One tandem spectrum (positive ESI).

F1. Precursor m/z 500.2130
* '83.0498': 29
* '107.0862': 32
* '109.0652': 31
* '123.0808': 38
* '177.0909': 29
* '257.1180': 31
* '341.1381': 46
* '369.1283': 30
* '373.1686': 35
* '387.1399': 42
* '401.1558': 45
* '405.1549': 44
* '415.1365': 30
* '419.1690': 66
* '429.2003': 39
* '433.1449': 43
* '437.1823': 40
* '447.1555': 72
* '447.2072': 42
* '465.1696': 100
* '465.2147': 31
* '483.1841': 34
Ion formula C23H34NO11+; adduct and structure open. tR 5.9 min.

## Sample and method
Acquired on: Q Exactive
Preparation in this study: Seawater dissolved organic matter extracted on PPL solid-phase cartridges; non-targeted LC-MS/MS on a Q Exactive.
Sample: run type: pooled QC
Dataset: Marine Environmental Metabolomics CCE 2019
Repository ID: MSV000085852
